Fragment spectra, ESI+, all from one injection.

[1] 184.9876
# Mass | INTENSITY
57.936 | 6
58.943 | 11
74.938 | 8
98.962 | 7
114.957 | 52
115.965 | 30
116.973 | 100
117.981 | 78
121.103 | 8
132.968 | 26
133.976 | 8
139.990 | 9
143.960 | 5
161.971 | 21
Likely inorganic or metal-containing ion. Retention 4.9 min.

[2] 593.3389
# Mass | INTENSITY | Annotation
55.055 | 6 | C4H7+
81.071 | 10 | C6H9+
83.086 | 9 | C6H11+
124.077 | 11 | C7H10NO+
152.072 | 9 | C8H10NO2+
166.088 | 20 | C9H12NO2+
178.088 | 4 | C10H12NO2+
180.104 | 9 | C10H14NO2+
285.163 | 15 | 
344.175 | 6 | C22H22N3O+
345.184 | 70 | 
468.254 | 26 | 
470.271 | 9 | 
593.338 | 100 | C33H45N4O6+ precursor
Best ion formula, uncertain: C33H45N4O6+. Class: Tetrapyrroles and derivatives. A better scan would help confirm this. Retention 4.9 min.
Chance of each structure for C33H44N4O6 [M+H]+: Urobilinogen, CCC1=C(C)C(Cc2[nH]c(Cc3[nH]c(CC4NC(=O)C(C)=C4CC)c(C)c3CCC(=O)O)c(CCC(=O)O)c2C)NC1=O: 28% | something else: 72%

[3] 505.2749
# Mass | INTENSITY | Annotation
83.086 | 7 | C6H11+
107.050 | 79 | C7H7O+
108.082 | 64 | C7H10N+
126.092 | 8 | C7H12NO+
150.093 | 27 | C9H12NO+
168.104 | 100 | C9H14NO2+
214.125 | 28 | C14H16NO+
233.167 | 10 | C14H21N2O+
272.130 | 9 | C16H18NO3+
274.146 | 47 | C16H20NO3+
275.178 | 25 | 
293.188 | 25 | 
399.231 | 77 | 
505.274 | 66 | C30H37N2O5+ precursor
Best ion formula, uncertain: C30H37N2O5+. A better scan would help confirm this. Retention 4.9 min.

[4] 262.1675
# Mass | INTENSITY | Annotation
67.055 | 8 | C5H7+
81.071 | 7 | C6H9+
83.050 | 14 | C5H7O+
93.071 | 7 | C7H9+
109.102 | 8 | C8H13+
111.045 | 38 | C6H7O2+
111.082 | 11 | C7H11O+
135.118 | 9 | C10H15+
153.129 | 13 | C10H17O+
163.113 | 25 | C11H15O+
181.124 | 32 | C11H17O2+
191.108 | 32 | C12H15O2+
209.119 | 23 | C12H17O3+
227.130 | 100 | C12H19O4+
Likely formula C12H20O5 ([M+NH4]+, ion C12H24NO5+). A better scan would help confirm this. Retention 4.9 min.
Chance of each structure for C12H20O5 [M+NH4]+: 4-Oxododecanedioic acid, O=C(O)CCCCCCCC(=O)CCC(=O)O: 30% | 6-Oxododecanedioic acid, O=C(O)CCCCCC(=O)CCCCC(=O)O: 3% | something else: 67%

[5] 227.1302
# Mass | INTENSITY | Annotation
67.055 | 29 | C5H7+
83.050 | 50 | C5H7O+
93.071 | 24 | C7H9+
107.087 | 24 | C8H11+
111.045 | 88 | C6H7O2+
111.081 | 28 | C7H11O+
121.103 | 39 | C9H13+
123.082 | 100 | C8H11O+
153.129 | 40 | C10H17O+
163.114 | 52 | C11H15O+
169.087 | 27 | C9H13O3+
181.124 | 55 | C11H17O2+
191.108 | 53 | C12H15O2+
227.130 | 30 | C12H19O4+ precursor
Likely formula C12H18O4 ([M+H]+, ion C12H19O4+). A better scan would help confirm this. Retention 4.9 min.

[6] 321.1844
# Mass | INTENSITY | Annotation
55.055 | 27 | C4H7+
83.086 | 45 | C6H11+
108.082 | 100 | C7H10N+
126.092 | 39 | C7H12NO+
136.077 | 39 | C8H10NO+
150.093 | 86 | C9H12NO+
168.103 | 75 | C9H14NO2+
178.088 | 41 | C10H12NO2+
196.099 | 21 | C10H14NO3+
233.167 | 7 | C14H21N2O+
275.177 | 26 | C16H23N2O2+
293.187 | 10 | C16H25N2O3+
303.173 | 44 | C17H23N2O3+
321.183 | 19 | C17H25N2O4+ precursor
Likely formula C17H24N2O4 ([M+H]+, ion C17H25N2O4+). A better scan would help confirm this. Retention 5.0 min.

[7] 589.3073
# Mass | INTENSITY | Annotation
136.077 | 16 | C8H10NO+
164.072 | 14 | C9H10NO2+
180.104 | 6 | C10H14NO2+
211.124 | 7 | C14H15N2+
225.140 | 7 | C15H17N2+
269.132 | 4 | 
283.146 | 5 | 
343.168 | 100 | 
467.249 | 3 | 
589.307 | 47 | C33H41N4O6+ precursor
Tentatively C=CC1=C(C)C(CC2=NC(=Cc3[nH]c(CC4NC(=O)C(C)=C4CC)c(C)c3CCC(=O)O)C(CCC(=O)O)=C2C)NC1=O (C33H40N4O6, [M+H]+). Class: Tetrapyrroles and derivatives. Retention 4.9 min.
Chance of each structure for C33H40N4O6 [M+H]+: C=CC1=C(C)C(CC2=NC(=Cc3[nH]c(CC4NC(=O)C(C)=C4CC)c(C)c3CCC(=O)O)C(CCC(=O)O)=C2C)NC1=O: 64% | something else: 36%

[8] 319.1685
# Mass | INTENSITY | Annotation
93.071 | 3 | 
106.066 | 12 | C7H8N+
124.077 | 8 | C7H10NO+
132.082 | 5 | C9H10N+
134.062 | 15 | C8H8NO+
135.069 | 5 | 
136.077 | 5 | C8H10NO+
148.077 | 100 | C9H10NO+
166.088 | 73 | C9H12NO2+
176.072 | 7 | C10H10NO2+
194.083 | 46 | C10H12NO3+
273.162 | 25 | C16H21N2O2+
301.157 | 17 | C17H21N2O3+
319.168 | 7 | C17H23N2O4+ precursor
Likely formula C17H22N2O4 ([M+H]+, ion C17H23N2O4+). A better scan would help confirm this. Retention 4.9 min.

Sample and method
Organism: Mus musculus
Mass spectrometer: Q Exactive
Study: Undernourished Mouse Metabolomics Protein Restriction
